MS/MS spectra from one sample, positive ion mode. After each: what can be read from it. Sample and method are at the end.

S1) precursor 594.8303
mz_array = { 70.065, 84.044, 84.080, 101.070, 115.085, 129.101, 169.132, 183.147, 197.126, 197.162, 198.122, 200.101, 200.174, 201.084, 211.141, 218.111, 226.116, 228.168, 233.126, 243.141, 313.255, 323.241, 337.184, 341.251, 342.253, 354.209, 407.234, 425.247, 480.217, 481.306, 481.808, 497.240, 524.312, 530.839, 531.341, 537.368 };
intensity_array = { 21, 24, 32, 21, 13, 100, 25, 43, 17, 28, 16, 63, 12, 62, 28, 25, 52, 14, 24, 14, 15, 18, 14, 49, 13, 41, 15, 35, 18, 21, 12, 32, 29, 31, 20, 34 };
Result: By mass alone: 84.080 C5H10N+, 84.044 C4H6NO+, 70.065 C4H8N+. RT 226 s.

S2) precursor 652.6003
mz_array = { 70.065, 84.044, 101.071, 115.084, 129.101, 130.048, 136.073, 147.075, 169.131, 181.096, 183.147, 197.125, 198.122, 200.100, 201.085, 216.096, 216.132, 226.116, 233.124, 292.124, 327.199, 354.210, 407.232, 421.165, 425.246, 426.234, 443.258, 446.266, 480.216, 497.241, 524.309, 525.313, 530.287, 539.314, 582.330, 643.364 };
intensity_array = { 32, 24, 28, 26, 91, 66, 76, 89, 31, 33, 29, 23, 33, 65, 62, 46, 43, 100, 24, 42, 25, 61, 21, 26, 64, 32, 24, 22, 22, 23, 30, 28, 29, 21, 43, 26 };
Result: By mass alone: 101.071 C4H9N2O+, 84.044 C4H6NO+, 70.065 C4H8N+. RT 226 s.

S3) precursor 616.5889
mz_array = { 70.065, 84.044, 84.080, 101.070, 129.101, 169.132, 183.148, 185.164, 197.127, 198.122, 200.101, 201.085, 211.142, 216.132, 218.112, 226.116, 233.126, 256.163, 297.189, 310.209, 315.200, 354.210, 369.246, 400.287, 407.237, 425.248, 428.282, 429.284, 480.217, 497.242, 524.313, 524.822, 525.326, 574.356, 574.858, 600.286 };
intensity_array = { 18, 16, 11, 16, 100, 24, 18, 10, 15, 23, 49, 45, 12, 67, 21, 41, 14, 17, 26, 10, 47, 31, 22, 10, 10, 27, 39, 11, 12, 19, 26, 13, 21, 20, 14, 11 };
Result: By mass alone: 84.080 C5H10N+, 84.044 C4H6NO+, 70.065 C4H8N+. RT 227 s.

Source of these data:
Source given for the study: food metagenome
MS platform: maXis
Sample: setting: solid material, frozen; extract: ethanol-water (19:1); method: C18 reverse phase UHPLC, ESI positive, Bruker maXis impact HD; material: Cheese_cow_soft_bloomy
Title: GFOP - Food - Beverage - Data set 1
Keywords: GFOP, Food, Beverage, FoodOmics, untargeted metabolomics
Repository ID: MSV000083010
